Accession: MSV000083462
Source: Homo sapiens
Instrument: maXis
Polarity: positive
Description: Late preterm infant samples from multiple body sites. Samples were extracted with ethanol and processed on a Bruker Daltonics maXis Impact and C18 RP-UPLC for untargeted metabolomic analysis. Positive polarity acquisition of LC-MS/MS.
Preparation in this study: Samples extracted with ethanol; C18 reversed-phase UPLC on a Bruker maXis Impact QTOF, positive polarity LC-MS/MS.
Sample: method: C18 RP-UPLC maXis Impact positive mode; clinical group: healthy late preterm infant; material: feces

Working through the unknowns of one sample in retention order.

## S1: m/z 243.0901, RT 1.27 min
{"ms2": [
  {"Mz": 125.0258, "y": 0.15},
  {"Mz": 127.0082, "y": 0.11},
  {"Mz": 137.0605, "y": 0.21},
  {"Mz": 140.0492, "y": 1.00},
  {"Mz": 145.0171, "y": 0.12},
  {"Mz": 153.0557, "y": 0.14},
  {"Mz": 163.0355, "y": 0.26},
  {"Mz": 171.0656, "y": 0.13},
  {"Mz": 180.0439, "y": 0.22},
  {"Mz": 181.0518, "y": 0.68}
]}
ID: Ranked ion formulas (unconfirmed): C11H16ClN2O2+ (score 0.20, explains 67%).

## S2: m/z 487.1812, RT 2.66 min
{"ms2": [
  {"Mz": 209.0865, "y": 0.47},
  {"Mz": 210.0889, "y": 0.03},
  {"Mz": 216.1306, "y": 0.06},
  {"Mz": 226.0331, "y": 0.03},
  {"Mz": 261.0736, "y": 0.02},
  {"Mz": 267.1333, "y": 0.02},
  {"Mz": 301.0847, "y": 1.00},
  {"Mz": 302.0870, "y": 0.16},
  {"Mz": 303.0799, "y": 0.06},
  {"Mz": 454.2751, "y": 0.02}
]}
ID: Tentative composition C22H31O12+. This ion alone may not settle the call. Much of the strong signal is not assigned to this ion.

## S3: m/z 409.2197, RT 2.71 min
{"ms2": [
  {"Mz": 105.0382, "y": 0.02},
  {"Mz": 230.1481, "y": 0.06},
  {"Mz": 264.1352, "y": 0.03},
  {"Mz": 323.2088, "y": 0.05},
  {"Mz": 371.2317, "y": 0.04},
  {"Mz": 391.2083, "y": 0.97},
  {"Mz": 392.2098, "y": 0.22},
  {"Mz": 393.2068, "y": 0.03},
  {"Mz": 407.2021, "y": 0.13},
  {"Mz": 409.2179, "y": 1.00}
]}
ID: Neutral losses: H2O to 391.2083. Ranked ion formulas (unconfirmed): C21H28F3N4O+ (score 0.27, explains 78%).

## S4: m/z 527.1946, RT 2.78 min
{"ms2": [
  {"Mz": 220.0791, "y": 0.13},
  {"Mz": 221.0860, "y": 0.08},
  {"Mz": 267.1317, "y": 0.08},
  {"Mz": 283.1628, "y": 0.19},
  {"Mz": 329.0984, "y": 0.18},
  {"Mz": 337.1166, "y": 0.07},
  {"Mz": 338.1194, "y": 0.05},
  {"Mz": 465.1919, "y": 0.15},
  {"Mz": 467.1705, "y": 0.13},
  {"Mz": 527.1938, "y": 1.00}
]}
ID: Neutral losses: C2H4O2 to 467.1705.

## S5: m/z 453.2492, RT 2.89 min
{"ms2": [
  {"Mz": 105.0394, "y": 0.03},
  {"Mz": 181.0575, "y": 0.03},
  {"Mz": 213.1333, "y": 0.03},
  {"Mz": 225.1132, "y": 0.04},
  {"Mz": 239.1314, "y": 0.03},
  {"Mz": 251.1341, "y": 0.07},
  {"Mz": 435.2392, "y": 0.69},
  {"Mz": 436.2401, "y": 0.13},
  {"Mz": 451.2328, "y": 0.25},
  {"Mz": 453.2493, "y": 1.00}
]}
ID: Neutral losses: H2O to 435.2392. Ranked ion formulas (unconfirmed): C26H31F2N4O+ (score 0.13, explains 100%).

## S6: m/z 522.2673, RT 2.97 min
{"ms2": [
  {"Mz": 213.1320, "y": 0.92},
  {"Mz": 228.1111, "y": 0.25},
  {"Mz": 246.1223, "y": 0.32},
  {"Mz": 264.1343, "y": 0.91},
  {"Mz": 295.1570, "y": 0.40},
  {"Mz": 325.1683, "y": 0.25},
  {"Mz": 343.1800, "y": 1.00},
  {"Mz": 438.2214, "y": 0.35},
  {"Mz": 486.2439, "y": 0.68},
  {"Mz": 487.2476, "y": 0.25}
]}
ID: Neutral losses: 2 H2O to 486.2439.

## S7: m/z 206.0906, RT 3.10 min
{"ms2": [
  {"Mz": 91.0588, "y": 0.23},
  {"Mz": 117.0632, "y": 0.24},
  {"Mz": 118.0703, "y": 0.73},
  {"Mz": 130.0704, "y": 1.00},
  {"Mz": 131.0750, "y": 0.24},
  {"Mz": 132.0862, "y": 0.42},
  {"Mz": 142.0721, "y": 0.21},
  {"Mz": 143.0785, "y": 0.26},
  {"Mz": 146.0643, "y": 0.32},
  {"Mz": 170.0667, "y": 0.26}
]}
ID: Not annotated.

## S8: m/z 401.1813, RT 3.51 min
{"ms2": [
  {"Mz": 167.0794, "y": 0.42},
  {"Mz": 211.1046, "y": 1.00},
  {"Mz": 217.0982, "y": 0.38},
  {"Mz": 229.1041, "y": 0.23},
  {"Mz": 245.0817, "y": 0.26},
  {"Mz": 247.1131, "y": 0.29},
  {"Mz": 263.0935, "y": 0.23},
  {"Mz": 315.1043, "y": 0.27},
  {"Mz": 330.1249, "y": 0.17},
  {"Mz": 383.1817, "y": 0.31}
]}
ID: Ranked ion formulas (unconfirmed): C20H25N4O5+ (score 0.09, explains 83%).
